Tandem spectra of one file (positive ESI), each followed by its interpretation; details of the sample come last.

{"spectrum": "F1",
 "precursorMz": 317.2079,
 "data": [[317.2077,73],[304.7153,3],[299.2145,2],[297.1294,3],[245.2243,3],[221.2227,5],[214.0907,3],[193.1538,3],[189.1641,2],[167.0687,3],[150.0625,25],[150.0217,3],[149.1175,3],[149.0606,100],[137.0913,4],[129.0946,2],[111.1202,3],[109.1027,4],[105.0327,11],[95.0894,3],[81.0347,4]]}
Tentative composition C18H30NaO3+. A better scan would help confirm this. Observed at 355 s.

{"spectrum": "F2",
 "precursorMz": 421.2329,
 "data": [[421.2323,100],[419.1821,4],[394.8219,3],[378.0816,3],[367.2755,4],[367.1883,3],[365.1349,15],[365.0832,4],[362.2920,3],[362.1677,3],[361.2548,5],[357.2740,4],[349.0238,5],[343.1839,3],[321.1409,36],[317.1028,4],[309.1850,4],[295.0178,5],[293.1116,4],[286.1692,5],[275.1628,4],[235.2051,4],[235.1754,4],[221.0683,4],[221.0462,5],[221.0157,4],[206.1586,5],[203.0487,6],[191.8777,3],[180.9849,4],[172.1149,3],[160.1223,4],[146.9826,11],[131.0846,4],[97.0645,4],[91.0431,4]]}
Tentative composition C18H39NaO7P+. Observed at 360 s.

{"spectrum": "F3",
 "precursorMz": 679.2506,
 "data": [[366.1403,12],[365.1358,56],[338.1083,21],[337.1041,100,"C18H18NaO5+"]]}
Tentative composition C38H40NaO10+. This ion alone may not settle the call. (p = 0.60). Observed at 347 s.

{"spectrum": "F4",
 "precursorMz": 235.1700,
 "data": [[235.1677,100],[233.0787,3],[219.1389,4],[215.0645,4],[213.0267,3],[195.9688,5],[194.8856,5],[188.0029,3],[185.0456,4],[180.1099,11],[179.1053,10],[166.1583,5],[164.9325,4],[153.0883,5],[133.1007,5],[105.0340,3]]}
Composition C15H23O2+; not identified further. A better scan would help confirm this. Observed at 346 s.

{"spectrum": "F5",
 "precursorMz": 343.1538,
 "data": [[164.0788,10],[163.0755,100,"C10H11O2+"],[105.0338,27,"C7H5O+"]]}
Likely Di(propylene glycol) dibenzoate, CC(COCC(C)OC(=O)c1ccccc1)OC(=O)c1ccccc1 or a close isomer (C20H22O5, [M+H]+). Class: Benzene and substituted derivatives. (p = 0.84). Observed at 357 s.
Ranked candidates for C20H22O5 [M+H]+: Di(propylene glycol) dibenzoate, CC(COCC(C)OC(=O)c1ccccc1)OC(=O)c1ccccc1 (0.34); 2-(2-benzoyloxypropoxy)propyl benzoate, CC(COC(=O)c1ccccc1)OCC(C)OC(=O)c1ccccc1 (0.11); 3-(3-benzoyloxypropoxy)propyl benzoate, O=C(OCCCOCCCOC(=O)c1ccccc1)c1ccccc1 (0.10); 2-(1-benzoyloxypropan-2-yloxy)propyl benzoate, CC(COC(=O)c1ccccc1)OC(C)COC(=O)c1ccccc1 (0.09); none of these (0.36)

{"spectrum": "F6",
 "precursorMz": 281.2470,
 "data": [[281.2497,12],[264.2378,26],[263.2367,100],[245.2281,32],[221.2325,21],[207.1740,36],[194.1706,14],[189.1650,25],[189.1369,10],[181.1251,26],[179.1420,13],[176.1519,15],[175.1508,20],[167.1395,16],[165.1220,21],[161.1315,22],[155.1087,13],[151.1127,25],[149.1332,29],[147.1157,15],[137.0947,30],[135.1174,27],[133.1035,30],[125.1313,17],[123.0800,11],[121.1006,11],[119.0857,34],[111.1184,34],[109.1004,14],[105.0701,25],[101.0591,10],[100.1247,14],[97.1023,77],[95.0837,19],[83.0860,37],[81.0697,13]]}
Composition C18H33O2+; not identified further. A better scan would help confirm this. Observed at 361 s.

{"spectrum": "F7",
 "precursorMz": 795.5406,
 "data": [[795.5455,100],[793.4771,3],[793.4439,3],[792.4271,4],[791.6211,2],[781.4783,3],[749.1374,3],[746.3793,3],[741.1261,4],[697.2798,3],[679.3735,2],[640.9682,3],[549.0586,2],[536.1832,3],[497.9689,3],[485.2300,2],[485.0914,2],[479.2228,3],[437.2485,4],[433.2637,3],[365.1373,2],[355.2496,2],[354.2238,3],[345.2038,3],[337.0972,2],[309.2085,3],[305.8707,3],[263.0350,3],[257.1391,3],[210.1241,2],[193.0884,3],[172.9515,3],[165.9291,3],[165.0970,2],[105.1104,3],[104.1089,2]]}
Tentative composition C39H80NaO14+. This ion alone may not settle the call. Observed at 345 s.

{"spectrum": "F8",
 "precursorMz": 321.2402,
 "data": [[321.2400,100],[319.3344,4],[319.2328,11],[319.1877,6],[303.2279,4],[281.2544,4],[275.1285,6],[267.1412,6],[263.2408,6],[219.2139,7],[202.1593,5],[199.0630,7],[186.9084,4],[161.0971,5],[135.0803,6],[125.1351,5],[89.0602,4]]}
Tentative composition C18H34NaO3+. A better scan would help confirm this. Observed at 362 s.

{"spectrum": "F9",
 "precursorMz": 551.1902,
 "data": [[549.3724,4],[549.3380,4],[549.2284,2],[548.3712,6],[548.1276,2],[517.2857,3],[481.2021,3],[341.1016,8,"C19H17O6+"],[337.0979,3],[335.2365,4],[333.1761,3],[242.2824,2],[220.2811,3],[193.0869,32],[165.0899,4,"C10H13O2+"],[163.0763,3],[150.0613,5],[149.0600,100,"C9H9O2+"],[149.0206,4],[148.9633,2],[135.0845,3],[125.1319,3],[122.0511,2],[120.0781,2],[105.0319,5],[85.1036,2]]}
Likely formula C30H30O10 ([M+H]+, ion C30H31O10+). A better scan would help confirm this. (p = 0.78). Observed at 353 s.
Ranked candidates for C30H30O10 [M+H]+: O=C(OCCOCCOC(=O)c1ccccc1C(=O)OCCOCCOC(=O)c1ccccc1)c1ccccc1 (in silico) (0.14); none of these (0.86)

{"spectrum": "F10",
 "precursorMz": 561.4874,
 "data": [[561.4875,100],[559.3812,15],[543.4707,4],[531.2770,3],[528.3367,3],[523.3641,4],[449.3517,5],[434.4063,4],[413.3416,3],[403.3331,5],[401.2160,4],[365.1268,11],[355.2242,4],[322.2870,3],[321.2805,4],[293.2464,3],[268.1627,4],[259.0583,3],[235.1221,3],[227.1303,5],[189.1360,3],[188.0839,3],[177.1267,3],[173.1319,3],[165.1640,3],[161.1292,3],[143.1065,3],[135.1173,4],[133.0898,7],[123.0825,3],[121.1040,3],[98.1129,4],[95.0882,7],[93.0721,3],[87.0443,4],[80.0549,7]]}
Tentative composition C36H65O4+. A better scan would help confirm this. Observed at 362 s.

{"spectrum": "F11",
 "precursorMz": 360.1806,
 "data": [[164.0777,10],[163.0755,100,"C10H11O2+"],[105.0338,19,"C7H5O+"]]}
[M+NH4]+ of C20H22O5; best candidate, uncertain: Di(propylene glycol) dibenzoate, CC(COCC(C)OC(=O)c1ccccc1)OC(=O)c1ccccc1. Class: Benzene and substituted derivatives. (p = 0.51). Observed at 359 s.
Ranked candidates for C20H22O5 [M+NH4]+: Di(propylene glycol) dibenzoate, CC(COCC(C)OC(=O)c1ccccc1)OC(=O)c1ccccc1 (0.51); 2-(2-benzoyloxypropoxy)propyl benzoate, CC(COC(=O)c1ccccc1)OCC(C)OC(=O)c1ccccc1 (0.14); 2-(1-benzoyloxypropan-2-yloxy)propyl benzoate, CC(COC(=O)c1ccccc1)OC(C)COC(=O)c1ccccc1 (0.06); 3-(3-benzoyloxypropoxy)propyl benzoate, O=C(OCCCOCCCOC(=O)c1ccccc1)c1ccccc1 (0.04); none of these (0.25)

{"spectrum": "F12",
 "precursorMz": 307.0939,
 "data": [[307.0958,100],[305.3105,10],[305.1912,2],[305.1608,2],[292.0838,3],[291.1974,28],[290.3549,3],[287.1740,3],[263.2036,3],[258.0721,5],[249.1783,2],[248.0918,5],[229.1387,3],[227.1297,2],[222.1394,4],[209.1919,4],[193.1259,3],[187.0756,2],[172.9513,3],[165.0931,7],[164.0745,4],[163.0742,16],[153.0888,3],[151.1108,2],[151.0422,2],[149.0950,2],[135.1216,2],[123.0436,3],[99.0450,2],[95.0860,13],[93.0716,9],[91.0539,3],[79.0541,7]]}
Tentative composition C17H16NaO4+. Observed at 342 s.

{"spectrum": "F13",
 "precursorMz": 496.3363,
 "data": [[496.3410,100,"precursor"],[494.3060,14],[493.3183,14],[478.3500,5],[463.3733,5],[455.3129,5,"C22H48O7P+ loss of C2H3N"],[437.2462,4],[410.2137,5],[383.2618,5],[361.1887,7],[357.1281,6],[342.2075,6],[334.2386,5],[327.1798,6],[325.9898,4],[321.1912,5],[313.2748,6,"C19H37O3+"],[313.1045,5],[293.1868,4,"C14H30O4P+"],[279.3480,4],[276.1778,4],[261.0794,6],[250.1292,5],[244.9678,8],[233.1178,5,"C14H17O3+"],[226.0488,5],[209.1124,5],[190.9577,4],[184.0724,55,"C5H15NO4P+"],[183.9863,5],[139.0775,6],[125.0020,8],[105.1144,6],[104.1073,29,"C5H14NO+"],[91.0588,6],[86.0865,5]]}
Composition C24H51NO7P+; not identified further. A better scan would help confirm this. (p = 0.95). Observed at 344 s.

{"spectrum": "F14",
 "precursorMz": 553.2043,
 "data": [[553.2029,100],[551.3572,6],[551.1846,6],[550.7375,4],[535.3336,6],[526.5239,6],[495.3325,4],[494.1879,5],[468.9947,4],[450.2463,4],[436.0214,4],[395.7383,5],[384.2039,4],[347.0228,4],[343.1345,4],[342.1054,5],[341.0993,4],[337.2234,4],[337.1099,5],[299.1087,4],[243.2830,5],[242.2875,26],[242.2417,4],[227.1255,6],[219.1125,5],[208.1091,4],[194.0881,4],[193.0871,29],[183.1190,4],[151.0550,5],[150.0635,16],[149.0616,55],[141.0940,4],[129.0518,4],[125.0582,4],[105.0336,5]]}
Tentative composition C28H34NaO10+. A better scan would help confirm this. Observed at 354 s.

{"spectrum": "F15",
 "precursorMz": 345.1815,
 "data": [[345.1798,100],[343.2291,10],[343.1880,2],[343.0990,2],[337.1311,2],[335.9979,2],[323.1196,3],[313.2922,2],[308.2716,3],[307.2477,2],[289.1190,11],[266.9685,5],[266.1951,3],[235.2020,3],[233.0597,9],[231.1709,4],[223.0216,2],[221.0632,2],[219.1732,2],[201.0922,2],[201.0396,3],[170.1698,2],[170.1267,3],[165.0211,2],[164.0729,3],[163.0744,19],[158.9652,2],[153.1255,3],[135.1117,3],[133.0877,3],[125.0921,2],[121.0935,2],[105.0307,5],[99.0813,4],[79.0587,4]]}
Tentative composition C19H25N2O4+. A better scan would help confirm this. Observed at 340 s.

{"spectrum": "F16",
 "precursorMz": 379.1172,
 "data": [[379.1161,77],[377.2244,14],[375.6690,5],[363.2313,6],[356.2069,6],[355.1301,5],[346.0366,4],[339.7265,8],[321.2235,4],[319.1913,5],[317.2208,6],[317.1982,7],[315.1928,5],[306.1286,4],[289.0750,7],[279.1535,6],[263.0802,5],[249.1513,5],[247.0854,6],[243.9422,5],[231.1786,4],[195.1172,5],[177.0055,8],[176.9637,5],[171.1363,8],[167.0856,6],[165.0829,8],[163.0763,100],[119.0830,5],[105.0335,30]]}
Tentative composition C20H20NaO6+. A better scan would help confirm this. Observed at 351 s.

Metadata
Source: Homo sapiens
Instrument: maXis
Material: feces
Data set: Danone fermentation study
